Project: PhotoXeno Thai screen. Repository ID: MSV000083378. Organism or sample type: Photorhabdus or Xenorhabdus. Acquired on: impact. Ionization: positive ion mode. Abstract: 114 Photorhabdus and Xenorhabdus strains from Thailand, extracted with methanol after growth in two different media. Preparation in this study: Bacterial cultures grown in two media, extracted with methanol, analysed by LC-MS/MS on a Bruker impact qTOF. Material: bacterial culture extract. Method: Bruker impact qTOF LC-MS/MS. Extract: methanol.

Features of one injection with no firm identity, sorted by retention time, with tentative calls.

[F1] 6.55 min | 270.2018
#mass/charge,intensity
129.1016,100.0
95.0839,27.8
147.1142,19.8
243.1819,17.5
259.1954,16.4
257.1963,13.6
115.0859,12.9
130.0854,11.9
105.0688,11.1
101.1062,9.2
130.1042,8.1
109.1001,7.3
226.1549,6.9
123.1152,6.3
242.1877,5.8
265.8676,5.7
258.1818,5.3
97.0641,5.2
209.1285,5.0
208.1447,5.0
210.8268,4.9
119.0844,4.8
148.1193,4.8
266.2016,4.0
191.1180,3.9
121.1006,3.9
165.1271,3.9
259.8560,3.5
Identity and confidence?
By mass alone: 101.1062 C5H13N2+.

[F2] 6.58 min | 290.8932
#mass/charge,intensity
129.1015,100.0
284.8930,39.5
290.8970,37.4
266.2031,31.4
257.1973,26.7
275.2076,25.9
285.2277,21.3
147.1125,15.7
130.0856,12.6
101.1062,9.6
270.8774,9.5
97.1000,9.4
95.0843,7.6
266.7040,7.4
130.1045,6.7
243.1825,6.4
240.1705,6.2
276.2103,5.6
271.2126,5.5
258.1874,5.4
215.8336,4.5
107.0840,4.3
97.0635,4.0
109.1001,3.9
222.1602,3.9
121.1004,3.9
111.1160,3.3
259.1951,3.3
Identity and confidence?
Unassigned.

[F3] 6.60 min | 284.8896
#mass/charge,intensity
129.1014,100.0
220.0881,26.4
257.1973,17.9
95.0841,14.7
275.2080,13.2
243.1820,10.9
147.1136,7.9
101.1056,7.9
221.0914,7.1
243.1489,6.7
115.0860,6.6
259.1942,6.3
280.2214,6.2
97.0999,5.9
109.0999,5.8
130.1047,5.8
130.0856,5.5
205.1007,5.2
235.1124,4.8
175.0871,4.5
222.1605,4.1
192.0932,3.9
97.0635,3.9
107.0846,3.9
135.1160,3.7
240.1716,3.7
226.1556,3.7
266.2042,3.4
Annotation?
No annotation.

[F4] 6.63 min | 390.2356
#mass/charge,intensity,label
129.1016,100.0,
220.0884,63.9,
257.1973,21.9,
136.9735,16.8,
205.1023,16.3,C16H13+
203.0852,15.4,C16H11+
221.0916,15.3,
188.1425,14.7,C13H18N+
95.0841,14.5,C7H11+
192.0940,13.8,
149.0226,13.4,C8H5O3+
126.0902,12.9,C7H12NO+
132.0802,12.5,C9H10N+
235.1117,12.2,
115.0866,11.6,C5H11N2O+
147.1129,9.3,C6H15N2O2+
275.2088,8.8,C17H27N2O+
109.0999,8.2,C8H13+
191.0843,8.2,C15H11+
205.1354,8.0,
245.1660,7.8,C15H21N2O+
101.1053,7.7,C5H13N2+
277.1546,7.0,
120.0786,7.0,C8H10N+
130.0857,7.0,C6H12NO2+
193.0985,7.0,C15H13+
111.0911,6.7,C6H11N2+
222.1593,6.5,C12H20N3O+
Best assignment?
Tentative composition C21H32N3O4+. A better scan would help confirm this.

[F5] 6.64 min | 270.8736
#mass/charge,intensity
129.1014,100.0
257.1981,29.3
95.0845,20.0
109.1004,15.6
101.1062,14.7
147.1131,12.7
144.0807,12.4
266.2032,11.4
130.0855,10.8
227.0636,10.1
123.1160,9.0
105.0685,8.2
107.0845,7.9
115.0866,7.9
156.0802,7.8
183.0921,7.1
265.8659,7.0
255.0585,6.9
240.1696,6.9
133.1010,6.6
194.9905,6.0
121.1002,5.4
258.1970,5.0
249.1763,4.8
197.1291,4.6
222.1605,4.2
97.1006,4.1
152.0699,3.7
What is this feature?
Not annotated.

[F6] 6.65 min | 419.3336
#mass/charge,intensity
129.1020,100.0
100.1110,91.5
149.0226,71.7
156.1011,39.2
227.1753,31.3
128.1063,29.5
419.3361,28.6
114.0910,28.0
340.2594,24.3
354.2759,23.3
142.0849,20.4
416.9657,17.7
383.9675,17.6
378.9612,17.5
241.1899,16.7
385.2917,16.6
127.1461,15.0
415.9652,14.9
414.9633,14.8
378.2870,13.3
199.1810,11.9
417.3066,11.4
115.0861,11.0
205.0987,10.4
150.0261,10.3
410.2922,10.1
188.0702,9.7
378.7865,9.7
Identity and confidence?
By mass alone: 127.1461 C9H19+, 115.0861 C5H11N2O+, 100.1110 C6H14N+.

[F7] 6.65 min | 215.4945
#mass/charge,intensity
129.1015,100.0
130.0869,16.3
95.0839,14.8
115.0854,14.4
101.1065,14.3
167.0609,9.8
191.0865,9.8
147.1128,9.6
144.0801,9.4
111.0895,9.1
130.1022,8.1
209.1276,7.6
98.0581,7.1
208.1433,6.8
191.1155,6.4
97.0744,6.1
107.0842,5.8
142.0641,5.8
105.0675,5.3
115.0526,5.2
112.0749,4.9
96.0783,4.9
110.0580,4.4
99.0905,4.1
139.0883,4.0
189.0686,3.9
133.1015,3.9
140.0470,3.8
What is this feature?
Unassigned.

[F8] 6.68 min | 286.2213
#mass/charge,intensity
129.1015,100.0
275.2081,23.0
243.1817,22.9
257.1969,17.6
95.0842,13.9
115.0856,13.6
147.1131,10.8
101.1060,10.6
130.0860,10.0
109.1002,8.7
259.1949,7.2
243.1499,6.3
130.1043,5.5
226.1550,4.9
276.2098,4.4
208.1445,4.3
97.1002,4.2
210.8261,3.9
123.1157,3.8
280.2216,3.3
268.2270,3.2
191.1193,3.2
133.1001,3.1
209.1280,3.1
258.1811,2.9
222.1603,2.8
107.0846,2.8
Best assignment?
Formula candidates: C13H28N5O2+, score 0.15. By mass alone: 115.0856 C5H11N2O+, 101.1060 C5H13N2+.

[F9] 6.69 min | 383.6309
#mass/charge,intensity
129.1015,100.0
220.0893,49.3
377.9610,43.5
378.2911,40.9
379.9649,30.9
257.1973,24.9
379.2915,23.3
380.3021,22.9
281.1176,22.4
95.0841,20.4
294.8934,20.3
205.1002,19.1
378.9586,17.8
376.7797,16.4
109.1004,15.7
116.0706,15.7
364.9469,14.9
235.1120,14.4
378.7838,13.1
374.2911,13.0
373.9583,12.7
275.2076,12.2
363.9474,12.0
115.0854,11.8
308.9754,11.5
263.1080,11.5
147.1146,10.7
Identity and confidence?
By mass alone: 116.0706 C5H10NO2+, 115.0854 C5H11N2O+.

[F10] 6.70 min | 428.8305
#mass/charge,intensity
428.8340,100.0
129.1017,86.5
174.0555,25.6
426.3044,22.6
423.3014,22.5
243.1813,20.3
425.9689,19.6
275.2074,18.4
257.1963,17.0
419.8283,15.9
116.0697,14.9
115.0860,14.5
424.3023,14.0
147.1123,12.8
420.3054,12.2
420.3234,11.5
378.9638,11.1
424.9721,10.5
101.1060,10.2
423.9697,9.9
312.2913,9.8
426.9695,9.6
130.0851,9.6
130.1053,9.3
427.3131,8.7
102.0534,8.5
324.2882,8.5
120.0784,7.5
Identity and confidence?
By mass alone: 116.0697 C5H10NO2+, 115.0860 C5H11N2O+, 102.0534 C4H8NO2+, 101.1060 C5H13N2+.

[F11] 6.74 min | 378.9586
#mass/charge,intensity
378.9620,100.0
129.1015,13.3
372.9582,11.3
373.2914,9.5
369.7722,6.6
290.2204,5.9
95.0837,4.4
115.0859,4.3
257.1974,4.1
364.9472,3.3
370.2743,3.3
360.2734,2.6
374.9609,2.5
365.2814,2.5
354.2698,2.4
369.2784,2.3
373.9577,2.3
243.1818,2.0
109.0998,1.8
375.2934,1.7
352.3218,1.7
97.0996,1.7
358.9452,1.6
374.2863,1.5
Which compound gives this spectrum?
By mass alone: 115.0859 C5H11N2O+, 97.0996 C7H13+.

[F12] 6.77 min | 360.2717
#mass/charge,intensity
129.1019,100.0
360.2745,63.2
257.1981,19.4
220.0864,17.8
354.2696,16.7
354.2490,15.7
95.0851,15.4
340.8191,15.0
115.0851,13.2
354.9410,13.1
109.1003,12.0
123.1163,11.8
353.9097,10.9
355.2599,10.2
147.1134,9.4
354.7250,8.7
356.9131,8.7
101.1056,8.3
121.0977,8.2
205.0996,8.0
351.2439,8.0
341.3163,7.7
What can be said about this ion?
By mass alone: 115.0851 C5H11N2O+, 101.1056 C5H13N2+.

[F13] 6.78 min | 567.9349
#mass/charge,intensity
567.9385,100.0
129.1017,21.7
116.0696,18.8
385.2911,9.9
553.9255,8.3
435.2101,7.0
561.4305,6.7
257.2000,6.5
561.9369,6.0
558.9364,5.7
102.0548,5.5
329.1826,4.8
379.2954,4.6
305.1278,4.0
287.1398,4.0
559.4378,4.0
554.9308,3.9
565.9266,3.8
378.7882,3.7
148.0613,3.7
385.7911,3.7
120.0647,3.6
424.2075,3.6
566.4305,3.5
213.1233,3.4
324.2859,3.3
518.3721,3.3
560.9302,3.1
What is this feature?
By mass alone: 116.0696 C5H10NO2+, 102.0548 C4H8NO2+.

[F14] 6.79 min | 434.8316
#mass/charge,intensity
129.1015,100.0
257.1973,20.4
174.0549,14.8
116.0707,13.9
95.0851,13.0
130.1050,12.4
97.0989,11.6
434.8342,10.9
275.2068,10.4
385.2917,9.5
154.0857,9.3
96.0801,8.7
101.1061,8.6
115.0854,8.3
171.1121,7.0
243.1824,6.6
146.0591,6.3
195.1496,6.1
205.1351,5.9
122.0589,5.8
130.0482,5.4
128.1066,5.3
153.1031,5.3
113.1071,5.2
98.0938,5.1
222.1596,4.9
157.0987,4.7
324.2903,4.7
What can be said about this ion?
By mass alone: 153.1031 C8H13N2O+, 116.0707 C5H10NO2+, 115.0854 C5H11N2O+, 113.1071 C6H13N2+, 101.1061 C5H13N2+, 97.0989 C7H13+.

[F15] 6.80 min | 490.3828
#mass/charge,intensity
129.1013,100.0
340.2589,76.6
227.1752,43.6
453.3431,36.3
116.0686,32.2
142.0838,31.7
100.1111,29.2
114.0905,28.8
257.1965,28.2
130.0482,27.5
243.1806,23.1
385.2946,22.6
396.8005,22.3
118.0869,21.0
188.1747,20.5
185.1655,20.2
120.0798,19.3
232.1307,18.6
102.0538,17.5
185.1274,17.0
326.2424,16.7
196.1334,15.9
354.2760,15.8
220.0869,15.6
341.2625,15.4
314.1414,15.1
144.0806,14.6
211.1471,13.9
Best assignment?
By mass alone: 118.0869 C5H12NO2+, 116.0686 C5H10NO2+, 102.0538 C4H8NO2+, 100.1111 C6H14N+.
